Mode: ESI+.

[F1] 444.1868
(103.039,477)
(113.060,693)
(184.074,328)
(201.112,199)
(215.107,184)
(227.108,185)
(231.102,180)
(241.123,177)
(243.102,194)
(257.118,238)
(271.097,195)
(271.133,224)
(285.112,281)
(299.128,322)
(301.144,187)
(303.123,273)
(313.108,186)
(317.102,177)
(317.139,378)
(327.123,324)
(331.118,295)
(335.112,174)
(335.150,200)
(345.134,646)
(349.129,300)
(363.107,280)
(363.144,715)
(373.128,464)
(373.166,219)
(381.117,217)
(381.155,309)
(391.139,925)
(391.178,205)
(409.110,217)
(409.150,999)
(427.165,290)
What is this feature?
Neutral losses: H2O + NH3 to 409.150. Formula candidates: C20H30NO10+ (score 0.82, explains 88%). If right, neutral C20H26O10, [M+NH4]+. Under C20H30NO10+: assigned ions: 409.150 C20H25O9+, 391.139 C20H23O8+, 381.155 C19H25O8+, 381.117 C18H21O9+, 373.128 C20H21O7+, 363.144 C19H23O7+, 349.129 C18H21O7+, 345.134 C19H21O6+, 335.150 C18H23O6+, 335.112 C17H19O7+, 331.118 C18H19O6+, 327.123 C19H19O5+, 317.139 C18H21O5+, 317.102 C17H17O6+, 313.108 C18H17O5+, 303.123 C17H19O5+, 301.144 C18H21O4+, 299.128 C18H19O4+, 285.112 C17H17O4+, 271.133 C17H19O3+, 243.102 C15H15O3+, 241.123 C16H17O2+, 231.102 C14H15O3+, 227.108 C15H15O2+, 215.107 C14H15O2+, 201.112 C10H17O4+, 113.060 C6H9O2+, 103.039 C4H7O3+. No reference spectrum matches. RT = 4.2 min

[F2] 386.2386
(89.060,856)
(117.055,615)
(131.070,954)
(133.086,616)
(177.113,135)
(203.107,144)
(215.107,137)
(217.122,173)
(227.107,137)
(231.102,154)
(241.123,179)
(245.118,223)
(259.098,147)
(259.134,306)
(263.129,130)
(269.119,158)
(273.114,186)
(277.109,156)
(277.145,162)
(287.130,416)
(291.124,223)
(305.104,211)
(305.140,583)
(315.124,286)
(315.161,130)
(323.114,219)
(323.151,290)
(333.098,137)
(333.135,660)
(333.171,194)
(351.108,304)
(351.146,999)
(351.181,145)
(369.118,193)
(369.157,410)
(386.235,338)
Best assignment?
Ion formula C16H36NO9+; adduct and structure open. Much of the strong signal is not assigned to this ion. RT = 4.5 min

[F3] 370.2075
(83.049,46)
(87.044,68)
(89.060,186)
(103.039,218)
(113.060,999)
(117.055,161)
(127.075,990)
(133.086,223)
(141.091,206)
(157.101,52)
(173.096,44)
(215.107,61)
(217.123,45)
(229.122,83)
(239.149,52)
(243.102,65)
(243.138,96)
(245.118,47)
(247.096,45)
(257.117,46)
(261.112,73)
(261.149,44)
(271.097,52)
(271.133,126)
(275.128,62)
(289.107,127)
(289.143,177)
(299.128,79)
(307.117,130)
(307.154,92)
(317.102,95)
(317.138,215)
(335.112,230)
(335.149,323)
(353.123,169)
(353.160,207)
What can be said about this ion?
Best ion formula, uncertain: C15H32NO9+. RT = 4.6 min.
Assigned peaks: m/z 83.049 C5H7O+ | m/z 87.044 C4H7O2+ | m/z 89.060 C4H9O2+ | m/z 103.039 C4H7O3+ | m/z 113.060 C6H9O2+ | m/z 117.055 C5H9O3+ | m/z 127.075 C7H11O2+ | m/z 133.086 C6H13O3+ | m/z 141.091 C8H13O2+ | m/z 157.101 C12H13+ | m/z 173.096 C12H13O+ (C3H19NO8 lost) | m/z 239.149 C10H23O6+ (C5H9NO3 lost)

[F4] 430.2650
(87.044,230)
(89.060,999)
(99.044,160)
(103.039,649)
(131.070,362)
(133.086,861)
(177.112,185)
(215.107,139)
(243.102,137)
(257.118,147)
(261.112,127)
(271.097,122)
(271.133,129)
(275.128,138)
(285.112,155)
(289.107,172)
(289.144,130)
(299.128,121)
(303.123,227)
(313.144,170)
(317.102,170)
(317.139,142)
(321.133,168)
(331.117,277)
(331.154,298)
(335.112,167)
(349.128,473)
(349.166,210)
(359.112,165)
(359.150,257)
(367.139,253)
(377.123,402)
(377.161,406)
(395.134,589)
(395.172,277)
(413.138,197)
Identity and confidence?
Best ion formula, uncertain: C18H40NO10+. Much of the strong signal is not assigned to this ion. RT = 4.5 min

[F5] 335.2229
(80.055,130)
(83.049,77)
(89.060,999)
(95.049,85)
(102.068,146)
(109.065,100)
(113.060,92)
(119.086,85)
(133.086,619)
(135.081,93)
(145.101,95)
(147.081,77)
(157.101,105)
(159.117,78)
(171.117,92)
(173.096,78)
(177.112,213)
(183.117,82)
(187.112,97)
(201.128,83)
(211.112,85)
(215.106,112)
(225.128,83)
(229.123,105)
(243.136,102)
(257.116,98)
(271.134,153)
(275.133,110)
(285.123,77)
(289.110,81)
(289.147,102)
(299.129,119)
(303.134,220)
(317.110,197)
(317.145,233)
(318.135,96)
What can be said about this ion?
Likely formula C20H30O4 ([M+H]+, ion C20H31O4+). RT = 4.6 min.
Assigned peaks: m/z 83.049 C5H7O+ | m/z 95.049 C6H7O+ | m/z 109.065 C7H9O+ | m/z 113.060 C6H9O2+ | m/z 119.086 C9H11+ | m/z 135.081 C9H11O+ | m/z 145.101 C11H13+ (C9H18O4 lost) | m/z 147.081 C10H11O+ (C10H20O3 lost) | m/z 157.101 C12H13+ (C8H18O4 lost) | m/z 159.117 C12H15+ (C8H16O4 lost) | m/z 171.117 C13H15+ (C7H16O4 lost) | m/z 173.096 C12H13O+ (C8H18O3 lost) | m/z 183.117 C14H15+ (C6H16O4 lost) | m/z 187.112 C13H15O+ (C7H16O3 lost) | m/z 201.128 C14H17O+ (C6H14O3 lost)

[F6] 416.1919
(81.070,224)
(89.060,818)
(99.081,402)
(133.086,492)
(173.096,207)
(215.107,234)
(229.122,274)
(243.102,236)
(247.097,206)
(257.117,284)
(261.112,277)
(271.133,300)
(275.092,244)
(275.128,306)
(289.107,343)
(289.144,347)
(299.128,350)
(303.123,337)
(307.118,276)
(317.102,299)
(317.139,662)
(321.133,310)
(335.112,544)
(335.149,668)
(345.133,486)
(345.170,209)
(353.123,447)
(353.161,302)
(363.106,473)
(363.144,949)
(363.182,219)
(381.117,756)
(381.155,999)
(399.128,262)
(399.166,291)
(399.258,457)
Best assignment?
Likely formula C19H26O9 ([M+NH4]+, ion C19H30NO9+). RT = 4.5 min.
Assigned peaks: m/z 81.070 C6H9+ | m/z 89.060 C4H9O2+ | m/z 99.081 C6H11O+ | m/z 133.086 C6H13O3+ | m/z 173.096 C12H13O+ | m/z 215.107 C14H15O2+ | m/z 257.117 C16H17O3+ (C3H13NO6 lost) | m/z 271.133 C17H19O3+ (C2H11NO6 lost) | m/z 275.128 C16H19O4+ (C3H11NO5 lost) | m/z 289.107 C16H17O5+ (C3H13NO4 lost) | m/z 289.144 C17H21O4+ (C2H9NO5 lost) | m/z 299.128 C18H19O4+ (CH11NO5 lost) | m/z 303.123 C17H19O5+ (C2H11NO4 lost) | m/z 307.118 C16H19O6+ (C3H11NO3 lost) | m/z 317.102 C17H17O6+ (C2H13NO3 lost) | m/z 317.139 C18H21O5+ (CH9NO4 lost) | m/z 321.133 C17H21O6+ (C2H9NO3 lost) | m/z 335.112 C17H19O7+ (C2H11NO2 lost) | m/z 335.149 C18H23O6+ (CH7NO3 lost) | m/z 345.133 C19H21O6+ (H9NO3 lost) | m/z 353.123 C17H21O8+ (C2H9NO lost) | m/z 353.161 C18H25O7+ (CH5NO2 lost) | m/z 363.144 C19H23O7+ (2 H2O + NH3 lost) | m/z 381.155 C19H25O8+ (H2O + NH3 lost) | m/z 399.166 C19H27O9+ (NH3 lost)

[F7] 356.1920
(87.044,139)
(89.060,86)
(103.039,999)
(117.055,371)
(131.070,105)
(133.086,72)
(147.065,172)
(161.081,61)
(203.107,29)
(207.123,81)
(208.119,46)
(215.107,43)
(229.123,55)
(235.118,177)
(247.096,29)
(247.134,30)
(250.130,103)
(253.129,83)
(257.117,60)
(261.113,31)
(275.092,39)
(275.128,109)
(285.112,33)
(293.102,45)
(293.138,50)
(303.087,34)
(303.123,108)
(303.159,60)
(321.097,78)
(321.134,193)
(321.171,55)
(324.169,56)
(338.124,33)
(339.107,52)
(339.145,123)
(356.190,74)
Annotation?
[M+NH4]+ of C14H26O9; a weak lead is COC(=O)COCCOCCOCCOCCOCC(=O)OC or something close to it. This scan alone may not settle the call. RT = 4.2 min.
Assigned peaks: m/z 87.044 C4H7O2+ | m/z 89.060 C4H9O2+ | m/z 103.039 C4H7O3+ | m/z 117.055 C5H9O3+ | m/z 131.070 C6H11O3+ | m/z 133.086 C6H13O3+ | m/z 147.065 C6H11O4+ | m/z 161.081 C7H13O4+ (C7H17NO5 lost) | m/z 207.123 C9H19O5+ (C5H11NO4 lost) | m/z 235.118 C10H19O6+ (C4H11NO3 lost) | m/z 253.129 C10H21O7+ (C4H9NO2 lost) | m/z 356.190 precursor
Possible structures for C14H26O9 [M+NH4]+ (probability): COC(=O)COCCOCCOCCOCCOCC(=O)OC (0.07) | O=C(O)CCOCCOCCOCCOCCOCCC(=O)O (0.04) | not listed (0.89)

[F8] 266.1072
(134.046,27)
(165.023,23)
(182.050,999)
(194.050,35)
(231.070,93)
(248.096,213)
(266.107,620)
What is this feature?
Likely CSc1nc(NCC=C(C)CO)c2[nH]cnc2n1 (C11H15N5OS, [M+H]+). RT = 4.5 min.
Assigned peaks: m/z 182.050 C6H8N5S+ (piece *Nc1nc(SC)nc2nc[nH]c12) | m/z 231.070 C11H11N4S+ (H2O + NH3 lost) | m/z 248.096 C11H14N5S+ (H2O lost) | m/z 266.107 precursor
Possible structures for C11H15N5OS [M+H]+ (probability): CSc1nc(NCC=C(C)CO)c2[nH]cnc2n1 (0.80) | not listed (0.20)

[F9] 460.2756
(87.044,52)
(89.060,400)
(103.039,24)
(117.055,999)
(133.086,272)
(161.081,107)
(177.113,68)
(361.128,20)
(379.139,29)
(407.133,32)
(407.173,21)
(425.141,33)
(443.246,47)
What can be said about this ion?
Likely COC(=O)COCCOCCOCCOCCOCCOCCOCCOCCO (C19H38O11, [M+NH4]+). Class: Carboxylic acids and derivatives. RT = 4.4 min.
Assigned peaks: m/z 87.044 C4H7O2+ | m/z 89.060 C4H9O2+ (piece *CCOCCO) | m/z 117.055 C5H9O3+ | m/z 133.086 C6H13O3+ (piece *CCOCCOCCO) | m/z 161.081 C7H13O4+ | m/z 177.113 C8H17O4+ (piece *CCOCCOCCOCCO)
Possible structures for C19H38O11 [M+NH4]+ (probability): COC(=O)COCCOCCOCCOCCOCCOCCOCCOCCO (0.73) | O=C(O)CCOCCOCCOCCOCCOCCOCCOCCOCCO (0.05) | not listed (0.22)

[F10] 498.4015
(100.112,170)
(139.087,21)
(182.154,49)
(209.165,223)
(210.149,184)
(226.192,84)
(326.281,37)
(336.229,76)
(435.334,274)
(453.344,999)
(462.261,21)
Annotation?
Best ion formula, uncertain: C25H56NO8+. The call may need more than this one scan. RT = 4.5 min

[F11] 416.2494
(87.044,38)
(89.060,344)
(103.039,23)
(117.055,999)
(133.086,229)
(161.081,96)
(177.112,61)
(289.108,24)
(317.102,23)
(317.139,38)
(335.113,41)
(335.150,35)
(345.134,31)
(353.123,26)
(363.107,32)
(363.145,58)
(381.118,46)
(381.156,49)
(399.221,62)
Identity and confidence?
[M+NH4]+ of C17H34O10; a weak lead is COC(=O)COCCOCCOCCOCCOCCOCCOCCO or something close to it. RT = 4.2 min.
Assigned peaks: m/z 89.060 C4H9O2+ | m/z 117.055 C5H9O3+ | m/z 133.086 C6H13O3+ | m/z 161.081 C7H13O4+ | m/z 177.112 C8H17O4+
Possible structures for C17H34O10 [M+NH4]+ (probability): COC(=O)COCCOCCOCCOCCOCCOCCOCCO (0.38) | not listed (0.62)

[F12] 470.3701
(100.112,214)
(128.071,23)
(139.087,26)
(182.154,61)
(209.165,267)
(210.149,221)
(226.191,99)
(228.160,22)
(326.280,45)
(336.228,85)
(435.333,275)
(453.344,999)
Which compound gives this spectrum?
Tentatively O=C1CCCCC(=O)NCCCCCCNC(=O)CCCCC(=O)NCCCCCCN1 (C24H44N4O4, [M+NH4]+). RT = 4.5 min.
Assigned peaks: m/z 100.112 C6H14N+ | m/z 182.154 C11H20NO+ | m/z 209.165 C12H21N2O+ | m/z 210.149 C12H20NO2+ | m/z 226.191 C12H24N3O+ | m/z 326.280 C18H36N3O2+ (C6H12N2O2 lost) | m/z 435.333 C24H43N4O3+ (H2O + NH3 lost) | m/z 453.344 C24H45N4O4+ (NH3 lost)
Possible structures for C24H44N4O4 [M+NH4]+ (probability): O=C1CCCCC(=O)NCCCCCCNC(=O)CCCCC(=O)NCCCCCCN1 (0.68) | not listed (0.32)

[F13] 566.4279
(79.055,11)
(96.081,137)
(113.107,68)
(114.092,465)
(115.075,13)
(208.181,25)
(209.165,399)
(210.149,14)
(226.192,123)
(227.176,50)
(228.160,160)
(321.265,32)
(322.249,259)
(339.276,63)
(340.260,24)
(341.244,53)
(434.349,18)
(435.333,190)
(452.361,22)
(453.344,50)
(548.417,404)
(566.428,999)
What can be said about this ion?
Tentatively O=C1CCCCCNC(=O)CCCCCNC(=O)CCCCCNC(=O)CCCCCNC(=O)CCCCCN1 (C30H55N5O5, [M+H]+). RT = 4.7 min.
Assigned peaks: m/z 96.081 C6H10N+ | m/z 113.107 C6H13N2+ | m/z 114.092 C6H12NO+ | m/z 208.181 C12H22N3+ | m/z 209.165 C12H21N2O+ | m/z 226.192 C12H24N3O+ | m/z 227.176 C12H23N2O2+ | m/z 228.160 C12H22NO3+ | m/z 321.265 C18H33N4O+ | m/z 322.249 C18H32N3O2+ | m/z 339.276 C18H35N4O2+ | m/z 340.260 C18H34N3O3+ | m/z 341.244 C18H33N2O4+ | m/z 435.333 C24H43N4O3+ (C6H13NO2 lost) | m/z 452.361 C24H46N5O3+ (C6H10O2 lost) | m/z 453.344 C24H45N4O4+ (C6H11NO lost) | m/z 548.417 C30H54N5O4+ (H2O lost) | m/z 566.428 precursor
Possible structures for C30H55N5O5 [M+H]+ (probability): O=C1CCCCCNC(=O)CCCCCNC(=O)CCCCCNC(=O)CCCCCNC(=O)CCCCCN1 (0.58) | not listed (0.42)

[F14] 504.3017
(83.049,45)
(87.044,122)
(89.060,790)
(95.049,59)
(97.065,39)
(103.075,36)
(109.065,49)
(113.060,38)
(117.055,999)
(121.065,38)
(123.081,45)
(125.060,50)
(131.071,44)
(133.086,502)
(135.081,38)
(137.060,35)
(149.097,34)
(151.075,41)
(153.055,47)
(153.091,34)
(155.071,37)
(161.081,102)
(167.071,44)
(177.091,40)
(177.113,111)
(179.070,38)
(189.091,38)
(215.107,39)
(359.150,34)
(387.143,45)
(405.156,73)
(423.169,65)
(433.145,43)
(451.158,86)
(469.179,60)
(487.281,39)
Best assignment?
[M+NH4]+ of C21H42O12; a weak lead is COC(=O)COCCOCCOCCOCCOCCOCCOCCOCCOCCO or something close to it. Class: Carboxylic acids and derivatives. RT = 4.7 min.
Assigned peaks: m/z 83.049 C5H7O+ | m/z 87.044 C4H7O2+ | m/z 89.060 C4H9O2+ | m/z 95.049 C6H7O+ | m/z 109.065 C7H9O+ | m/z 117.055 C5H9O3+ | m/z 123.081 C8H11O+ | m/z 125.060 C7H9O2+ | m/z 131.071 C6H11O3+ | m/z 133.086 C6H13O3+ | m/z 151.075 C9H11O2+ | m/z 153.055 C8H9O3+ | m/z 161.081 C7H13O4+ | m/z 167.071 C9H11O3+ | m/z 177.091 C11H13O2+ | m/z 177.113 C8H17O4+
Possible structures for C21H42O12 [M+NH4]+ (probability): COC(=O)COCCOCCOCCOCCOCCOCCOCCOCCOCCO (0.30) | not listed (0.70)

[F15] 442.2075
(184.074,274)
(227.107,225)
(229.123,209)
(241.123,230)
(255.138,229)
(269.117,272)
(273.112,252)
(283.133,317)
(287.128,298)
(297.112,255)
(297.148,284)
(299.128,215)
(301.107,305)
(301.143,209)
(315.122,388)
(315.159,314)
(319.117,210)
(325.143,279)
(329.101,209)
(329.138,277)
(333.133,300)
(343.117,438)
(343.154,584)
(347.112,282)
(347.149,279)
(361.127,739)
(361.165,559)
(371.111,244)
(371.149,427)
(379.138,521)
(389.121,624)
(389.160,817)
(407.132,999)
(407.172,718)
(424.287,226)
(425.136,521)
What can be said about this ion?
Ion formula C21H32NO9+; adduct and structure open. RT = 4.6 min.
Assigned peaks: m/z 184.074 C9H12O4+• | m/z 227.107 C15H15O2+ | m/z 229.123 C15H17O2+ | m/z 241.123 C16H17O2+ | m/z 283.133 C18H19O3+ (C3H13NO6 lost) | m/z 297.112 C18H17O4+ (C3H15NO5 lost) | m/z 297.148 C19H21O3+ (C2H11NO6 lost) | m/z 299.128 C18H19O4+ (C3H13NO5 lost) | m/z 301.143 C18H21O4+ (C3H11NO5 lost) | m/z 315.122 C18H19O5+ (C3H13NO4 lost) | m/z 315.159 C19H23O4+ (C2H9NO5 lost) | m/z 325.143 C20H21O4+ (CH11NO5 lost) | m/z 329.138 C19H21O5+ (C2H11NO4 lost) | m/z 333.133 C18H21O6+ (C3H11NO3 lost) | m/z 343.154 C20H23O5+ (CH9NO4 lost) | m/z 347.112 C18H19O7+ (C3H13NO2 lost) | m/z 347.149 C19H23O6+ (C2H9NO3 lost) | m/z 361.165 C20H25O6+ (CH7NO3 lost) | m/z 371.149 C21H23O6+ (H9NO3 lost) | m/z 379.138 C19H23O8+ (C2H9NO lost) | m/z 389.160 C21H25O7+ (2 H2O + NH3 lost)

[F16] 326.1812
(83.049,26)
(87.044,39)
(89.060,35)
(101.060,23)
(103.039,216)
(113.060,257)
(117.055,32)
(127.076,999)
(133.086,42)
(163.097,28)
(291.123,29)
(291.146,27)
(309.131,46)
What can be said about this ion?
Best ion formula, uncertain: C13H28NO8+. RT = 4.3 min.
Assigned peaks: m/z 103.039 C4H7O3+ | m/z 113.060 C6H9O2+ | m/z 127.076 C7H11O2+ (C6H17NO6 lost) | m/z 133.086 C6H13O3+ (C7H15NO5 lost)

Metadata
Source given for the study: Ocean Environmental Samples
MS platform: Q Exactive
Study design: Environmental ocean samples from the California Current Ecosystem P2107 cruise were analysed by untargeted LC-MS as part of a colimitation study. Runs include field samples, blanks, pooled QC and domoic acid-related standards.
This injection: method: Q Exactive
Study: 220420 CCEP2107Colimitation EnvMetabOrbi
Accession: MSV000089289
